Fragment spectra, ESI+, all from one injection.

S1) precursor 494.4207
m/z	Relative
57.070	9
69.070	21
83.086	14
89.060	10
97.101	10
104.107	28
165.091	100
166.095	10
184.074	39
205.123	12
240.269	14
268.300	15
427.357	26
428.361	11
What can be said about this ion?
Low-mass fragments fit 104.107 C5H14NO+, 97.101 C7H13+, 89.060 C4H9O2+, 83.086 C6H11+, 69.070 C5H9+, 57.070 C4H9+. Retention time: 5.7 min.

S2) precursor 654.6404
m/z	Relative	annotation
57.070	12	C4H9+
60.045	100	C2H6NO+
71.086	10	C5H11+
81.070	14	C6H9+
95.086	13	C7H11+
109.102	9	C8H13+
264.269	40	C18H34N+
282.279	48	C18H36NO+
283.283	9
300.290	31	C18H38NO2+
318.301	12	C18H40NO3+
354.373	12	C23H48NO+
636.630	29	C41H82NO3+
637.633	15
What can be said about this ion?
Tentatively the lipid Cer 41:0;O3 (C41H83NO4, [M+H]+). Estimated probability 0.58. Retention time: 5.7 min.

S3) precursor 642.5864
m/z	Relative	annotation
57.070	45	C4H9+
60.045	51	C2H6NO+
71.086	42	C5H11+
81.070	54	C6H9+
89.060	74
90.037	69	C3H8NS+
95.086	67	C7H11+
264.269	51	C18H34N+
266.285	94	C18H36N+
282.280	38	C18H36NO+
312.272	44	C19H38NS+
348.293	100	C19H42NO2S+
578.587	95	C38H76NO2+
579.591	42
Identity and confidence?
Ion C39H80NO3S+, likely [M+H]+ of C39H79NO3S; structure open. Estimated probability 0.81. Retention time: 5.8 min.

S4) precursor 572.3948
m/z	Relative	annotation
57.070	13	C4H9+
71.086	14	C5H11+
81.070	21	C6H9+
83.086	10	C6H11+
93.070	10	C7H9+
95.086	24	C7H11+
107.086	14	C8H11+
109.102	20	C8H13+
121.102	14	C9H13+
123.117	10	C9H15+
135.117	11	C10H15+
197.082	100	C10H13O4+
198.085	10
292.300	17	C20H38N+
Best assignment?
Ion C34H54NO6+, likely [M+NH4]+ of C34H50O6; structure open. Estimated probability 0.81. Retention time: 5.8 min.

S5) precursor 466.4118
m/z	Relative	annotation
57.070	36	C4H9+
69.070	10	C5H9+
71.086	39	C5H11+
81.070	15	C6H9+
83.086	10	C6H11+
85.101	28	C6H13+
89.060	100
95.086	16	C7H11+
97.101	12	C7H13+
109.101	13	C8H13+
133.087	54
169.026	15
239.149	17	C10H23O6+
449.386	11	C25H53O6+
Which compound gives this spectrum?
Tentatively CCCCCCCCCCCCCCCOCCOCCOCCOCCOCCO or a related isomer (C25H52O6, [M+NH4]+). Estimated probability 0.53. Retention time: 5.8 min.
Ranked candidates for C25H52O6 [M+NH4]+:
  0.53 CCCCCCCCCCCCCCCOCCOCCOCCOCCOCCO
  0.47 not listed

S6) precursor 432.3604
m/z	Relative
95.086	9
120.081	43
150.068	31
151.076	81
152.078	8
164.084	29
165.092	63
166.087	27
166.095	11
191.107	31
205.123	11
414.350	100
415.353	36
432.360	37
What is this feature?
Losses from the precursor: H2O to 414.350. Formula candidates: C26H46N3O2+ (84% of fragment height). If right, neutral C26H45N3O2, [M+H]+. If C26H46N3O2+: main product ions: 414.350 C26H44N3O+, 205.123 C13H17O2+, 191.107 C12H15O2+, 166.087 C9H12NO2+, 165.092 C10H13O2+, 151.076 C9H11O2+, 120.081 C8H10N+, 95.086 C7H11+. Retention time: 5.8 min.

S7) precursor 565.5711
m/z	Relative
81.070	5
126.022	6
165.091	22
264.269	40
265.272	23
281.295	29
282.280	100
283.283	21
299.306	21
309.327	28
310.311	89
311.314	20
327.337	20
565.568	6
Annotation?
Low-mass fragments fit 81.070 C6H9+. Retention time: 5.9 min.

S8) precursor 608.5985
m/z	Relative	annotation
60.045	3
81.070	3
82.065	6	C5H8N+
95.086	4
224.238	9	C15H30N+
236.238	100	C16H30N+
237.241	18
238.254	3
250.253	22	C17H32N+
251.257	4
254.248	12	C16H32NO+
264.269	8	C18H34N+
268.264	2
590.588	3
Identity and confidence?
Ion C39H78NO3+, likely [M+H]+ of C39H77NO3; structure open. Estimated probability 0.92. Retention time: 6.0 min.

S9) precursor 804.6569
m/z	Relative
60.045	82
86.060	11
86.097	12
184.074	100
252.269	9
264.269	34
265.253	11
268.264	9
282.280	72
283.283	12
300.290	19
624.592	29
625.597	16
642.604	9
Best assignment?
Losses from the precursor: C6H12O6 to 624.592. Low-mass fragments fit 86.097 C5H12N+, 86.060 C4H8NO+, 60.045 C2H6NO+. Retention time: 6.0 min.

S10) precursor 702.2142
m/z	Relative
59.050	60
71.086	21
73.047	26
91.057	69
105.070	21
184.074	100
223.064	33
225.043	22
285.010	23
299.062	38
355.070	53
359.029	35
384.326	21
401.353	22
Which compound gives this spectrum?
Reads as siloxane background ion. Estimated probability 0.95. Retention time: 6.0 min.

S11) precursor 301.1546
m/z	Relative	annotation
124.076	2	C7H10NO+
133.102	2	C10H13+
180.102	13	C10H14NO2+
214.147	4	C14H18N2+•
227.118	2	C14H15N2O+
229.134	2	C14H17N2O+
242.142	3	C15H18N2O+•
255.113	2	C15H15N2O2+
257.129	12	C15H17N2O2+
257.165	2	C16H21N2O+
259.144	3	C15H19N2O2+
273.160	18	C16H21N2O2+
274.163	3
301.155	100	C17H21N2O3+ precursor
Which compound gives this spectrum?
Composition C17H21N2O3+; not identified further. A better scan would help confirm this. Estimated probability 0.94. Retention time: 6.1 min.

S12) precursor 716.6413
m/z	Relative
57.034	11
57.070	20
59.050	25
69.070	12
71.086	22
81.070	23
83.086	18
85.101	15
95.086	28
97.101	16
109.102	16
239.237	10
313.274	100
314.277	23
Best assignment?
Formula candidates: C42H86NO7+ (91% of fragment height). If C42H86NO7+: fragment formulas: 313.274 C19H37O3+, 239.237 C16H31O+, 109.102 C8H13+, 97.101 C7H13+, 95.086 C7H11+, 85.101 C6H13+, 83.086 C6H11+, 81.070 C6H9+, 71.086 C5H11+, 69.070 C5H9+, 59.050 C3H7O+, 57.070 C4H9+, 57.034 C3H5O+. Retention time: 6.2 min.

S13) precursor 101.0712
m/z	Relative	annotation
55.055	2
56.050	3
58.029	2
58.053	4
58.066	4
59.061	100	C2H7N2+
60.045	39	C2H6NO+
61.040	4
72.069	3
83.086	3
87.068	1
101.071	6	C4H9N2O+ precursor
What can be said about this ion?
Best ion formula, uncertain: C4H9N2O+. Estimated probability 0.88. Retention time: 6.2 min.

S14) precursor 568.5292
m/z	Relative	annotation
60.045	9	C2H6NO+
81.070	8	C6H9+
95.086	8	C7H11+
109.102	6	C8H13+
238.253	11	C16H32N+
250.253	100	C17H32N+
251.257	16
264.269	8	C18H34N+
268.264	10	C17H34NO+
281.296	9
282.280	28	C18H36NO+
283.283	7
284.297	7
299.307	6
Identity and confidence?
Probably Cer 35:1;O3, C35H69NO4, as [M+H]+. Estimated probability 0.89. Retention time: 6.3 min.

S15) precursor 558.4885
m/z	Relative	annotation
60.045	4
67.055	3
81.070	4	C6H9+
82.065	5	C5H8N+
83.086	2
93.070	2
95.086	4
109.101	2
121.102	2
224.238	6	C15H30N+
236.238	100	C16H30N+
237.241	17
254.248	13	C16H32NO+
264.269	4
Which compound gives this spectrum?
Tentatively the lipid Cer 36:5;O2 (C36H63NO3, [M+H]+). Estimated probability 0.57. Retention time: 6.4 min.

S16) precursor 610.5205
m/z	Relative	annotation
56.050	2
67.055	3
69.070	2
79.054	2
81.070	4
82.065	7	C5H8N+
93.070	3
95.086	3
121.102	2
252.269	6	C17H34N+
264.269	100	C18H34N+
265.272	20
282.279	10	C18H36NO+
283.283	2
What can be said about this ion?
Probably Cer 40:7;O2, C40H67NO3, as [M+H]+. Estimated probability 0.79. Retention time: 6.6 min.

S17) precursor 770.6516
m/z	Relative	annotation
56.050	2
81.070	3
82.065	5	C5H8N+
95.086	3
224.238	9	C15H30N+
236.238	100	C16H30N+
237.241	16
238.254	3
250.253	27	C17H32N+
251.257	5
254.248	8	C16H32NO+
264.269	12	C18H34N+
265.272	3
590.588	3
Best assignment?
Tentatively the lipid HexCer 39:1;O2 (C45H87NO8, [M+H]+). Estimated probability 0.59. Retention time: 6.7 min.

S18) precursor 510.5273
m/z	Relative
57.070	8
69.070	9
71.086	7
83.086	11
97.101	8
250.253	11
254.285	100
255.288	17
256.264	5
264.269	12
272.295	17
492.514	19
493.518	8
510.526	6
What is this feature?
Low-mass fragments fit 97.101 C7H13+, 83.086 C6H11+, 71.086 C5H11+, 69.070 C5H9+, 57.070 C4H9+. Retention time: 6.7 min.

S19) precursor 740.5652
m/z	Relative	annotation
57.070	17	C4H9+
59.050	97	C3H7O+
60.045	17	C2H6NO+
71.086	20	C5H11+
81.070	31	C6H9+
83.086	20	C6H11+
95.086	28	C7H11+
117.091	19	C6H13O2+
184.074	17
292.300	100	C20H38N+
293.303	91
294.307	19
310.311	26	C20H40NO+
740.566	66	C40H79NNaO9+ precursor
What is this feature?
Probably HexCer 34:0;O3, C40H79NO9, as [M+Na]+. This ion alone may not settle the call. Estimated probability 0.83. Retention time: 6.8 min.

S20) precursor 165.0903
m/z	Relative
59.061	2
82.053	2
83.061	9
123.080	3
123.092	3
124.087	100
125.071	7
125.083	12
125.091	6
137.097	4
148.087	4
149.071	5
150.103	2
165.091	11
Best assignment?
Ion C10H13O2+, likely [M+H]+ of C10H12O2; structure open. Retention time: 7.0 min.

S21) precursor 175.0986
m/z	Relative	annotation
88.022	24
107.061	9	C6H7N2+
108.056	8	C5H6N3+
130.033	16
133.077	16	C8H9N2+
134.072	41	C7H8N3+
135.056	10
135.067	19	C6H7N4+
135.092	17	C8H11N2+
136.088	16	C7H10N3+
148.088	18	C8H10N3+
158.072	24	C9H8N3+
159.067	9	C8H7N4+
175.099	100	C9H11N4+ precursor
Identity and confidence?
Best ion formula, uncertain: C9H11N4+. Estimated probability 0.89. Retention time: 7.1 min.

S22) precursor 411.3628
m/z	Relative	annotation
57.070	6	C4H9+
69.070	6	C5H9+
71.086	6	C5H11+
81.070	24	C6H9+
83.086	10	C6H11+
95.086	11	C7H11+
97.065	5	C6H9O+
107.086	6	C8H11+
109.102	6	C8H13+
135.117	6	C10H15+
155.011	5
163.148	6	C12H19+
275.274	5	C20H35+
411.363	100	C29H47O+ precursor
Best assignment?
Ion C29H47O+, likely [M+H]+ of C29H46O; structure open. Estimated probability 0.82. Retention time: 7.2 min.
Ranked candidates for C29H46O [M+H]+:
  0.25 Stigmasta-3,5-dien-7-one, CCC(CCC(C)C1CCC2C3C(=O)C=C4C=CCCC4(C)C3CCC12C)C(C)C
  0.20 CCC(CCC(C)C1CCC2C3CC=C4CC(=O)C=CC4(C)C3CCC12C)C(C)C
  0.06 2,4-Methylene cholesterol, C=C1CC2(C)C(=CCC3C2CCC2(C)C(C(C)CCCC(C)C)CCC32)C(=C)C1O
  0.05 CCC(CCC(C)C1CCC2C3CC(=O)C4=CC=CCC4(C)C3CCC12C)C(C)C
  0.04 5DFB5B8A-B23B-476A-A16D-E3081D5A7195, CCC(CCC(C)C1CCC2C3CCC4=CC=CC(=O)C4(C)C3CCC12C)C(C)C
  0.40 not listed

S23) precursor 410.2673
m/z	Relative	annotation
57.070	15	C4H9+
69.070	5	C5H9+
71.086	14	C5H11+
81.070	10	C6H9+
83.086	9	C6H11+
85.101	10	C6H13+
95.086	17	C7H11+
97.101	5	C7H13+
98.984	15	H4O4P+
109.102	10	C8H13+
123.117	5	C9H15+
155.011	100	C3H8O5P+
239.237	10	C16H31O+
393.241	9	C19H38O6P+
What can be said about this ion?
Tentatively CPA(16:0/0:0), CCCCCCCCCCCCCCCC(=O)OCC1COP(=O)(O)O1 or a related isomer (C19H37O6P, [M+NH4]+). Estimated probability 0.52. Retention time: 7.3 min.
Ranked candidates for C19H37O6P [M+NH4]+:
  0.41 CPA(16:0/0:0), CCCCCCCCCCCCCCCC(=O)OCC1COP(=O)(O)O1
  0.59 not listed

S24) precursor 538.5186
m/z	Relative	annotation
60.045	32	C2H6NO+
81.070	22	C6H9+
83.086	15	C6H11+
95.086	24	C7H11+
256.264	28	C16H34NO+
264.269	21	C18H34N+
265.272	18
281.296	26
282.280	100	C18H36NO+
283.283	40
284.296	20	C18H38NO+
299.306	20
520.511	56	C34H66NO2+
521.515	24
What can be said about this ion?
Best ion formula, uncertain: C34H68NO3+. A better scan would help confirm this. Estimated probability 0.89. Retention time: 7.3 min.

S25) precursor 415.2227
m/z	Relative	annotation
71.086	5	C5H11+
81.070	11	C6H9+
85.029	6	C4H5O2+
95.086	14	C7H11+
107.086	5	C8H11+
109.102	14	C8H13+
123.117	6	C9H15+
135.117	10	C10H15+
147.117	13	C11H15+
161.133	11	C12H17+
176.993	29	C3H7NaO5P+
369.352	34
398.342	14
415.223	100	C19H37NaO6P+ precursor
Identity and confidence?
Composition C19H37NaO6P+; not identified further. This ion alone may not settle the call. Estimated probability 0.94. Retention time: 7.3 min.

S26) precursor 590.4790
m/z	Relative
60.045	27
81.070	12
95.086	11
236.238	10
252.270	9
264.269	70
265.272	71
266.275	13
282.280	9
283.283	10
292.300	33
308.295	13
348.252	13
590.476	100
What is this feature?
Low-mass fragments fit 95.086 C7H11+, 81.070 C6H9+, 60.045 C2H6NO+. Retention time: 7.3 min.

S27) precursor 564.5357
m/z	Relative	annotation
60.045	15	C2H6NO+
81.070	9	C6H9+
95.086	13	C7H11+
264.269	21	C18H34N+
266.285	12	C18H36N+
281.296	29
282.280	100	C18H36NO+
284.295	20	C18H38NO+
299.306	23
309.327	27
310.311	82	C20H40NO+
327.338	19
546.527	22	C36H68NO2+
547.530	11
What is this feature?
Ion C36H70NO3+, likely [M+H]+ of C36H69NO3; structure open. Class: Sphingolipids. Estimated probability 0.93. Retention time: 7.4 min.

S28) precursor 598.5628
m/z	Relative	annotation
61.011	79	C2H5S+
67.055	30	C5H7+
70.066	47	C4H8N+
81.070	48	C6H9+
83.086	27	C6H11+
95.086	56	C7H11+
97.101	25	C7H13+
109.102	33	C8H13+
115.087	58
266.285	74	C18H36N+
297.262	42	C19H37S+
314.288	100	C19H40NS+
332.299	30	C19H42NOS+
580.550	30	C37H74NOS+
Annotation?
Best ion formula, uncertain: C37H76NO2S+. Estimated probability 0.62. Retention time: 7.5 min.

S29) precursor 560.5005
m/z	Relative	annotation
57.070	1	C4H9+
59.050	1	C3H7O+
71.086	2	C5H11+
81.070	1	C6H9+
85.101	2	C6H13+
95.086	1	C7H11+
235.206	1	C16H27O+
236.237	1
252.268	1	C17H34N+
263.236	1	C16H32NaO+
264.269	10	C18H34N+
278.284	1	C19H36N+
282.280	4	C18H36NO+
560.501	100	C34H67NNaO3+ precursor
Best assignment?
Best ion formula, uncertain: C34H67NNaO3+. Estimated probability 0.71. Retention time: 7.5 min.

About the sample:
Species: Mus musculus
Acquired on: Q-Exactive
This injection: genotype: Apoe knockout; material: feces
Data set: ApoEKO IHC mousegut
